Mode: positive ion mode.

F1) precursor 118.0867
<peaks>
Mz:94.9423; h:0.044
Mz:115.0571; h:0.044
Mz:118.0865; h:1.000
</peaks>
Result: Ion formula probably C5H12NO2+. This scan alone may not settle the call. RT = 3.4 min

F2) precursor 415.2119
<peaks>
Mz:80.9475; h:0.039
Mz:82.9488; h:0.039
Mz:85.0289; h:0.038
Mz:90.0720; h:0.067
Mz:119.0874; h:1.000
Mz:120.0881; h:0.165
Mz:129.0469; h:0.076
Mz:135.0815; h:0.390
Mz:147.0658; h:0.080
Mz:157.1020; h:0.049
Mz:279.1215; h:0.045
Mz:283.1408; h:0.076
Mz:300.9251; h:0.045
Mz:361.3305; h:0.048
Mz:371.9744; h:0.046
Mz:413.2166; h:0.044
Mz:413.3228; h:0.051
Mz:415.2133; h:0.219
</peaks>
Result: Ion C24H31O6+, likely [M+H]+ of C24H30O6; structure open. Some main peaks are unassigned, so the spectrum may be mixed. RT = 3.6 min

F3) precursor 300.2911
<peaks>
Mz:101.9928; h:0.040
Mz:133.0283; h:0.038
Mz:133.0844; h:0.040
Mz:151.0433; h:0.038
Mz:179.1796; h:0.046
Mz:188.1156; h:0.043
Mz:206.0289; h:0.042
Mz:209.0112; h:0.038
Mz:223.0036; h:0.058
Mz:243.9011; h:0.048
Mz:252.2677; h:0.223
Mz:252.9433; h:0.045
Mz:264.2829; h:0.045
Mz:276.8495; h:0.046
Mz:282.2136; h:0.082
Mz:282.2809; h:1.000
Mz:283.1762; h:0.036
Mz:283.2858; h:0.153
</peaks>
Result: Ion C18H38NO2+, likely [M+H]+ of C18H37NO2; structure open. RT = 3.8 min

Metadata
Organism: Mus musculus
MS platform: Bruker impact HD (Q-TOF)
Study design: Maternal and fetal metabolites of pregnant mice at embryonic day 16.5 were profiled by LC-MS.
Time: embryonic day 16.5
Title: Maternal and fetal metabolites GF/SPF E16.5 (mouse)
Repository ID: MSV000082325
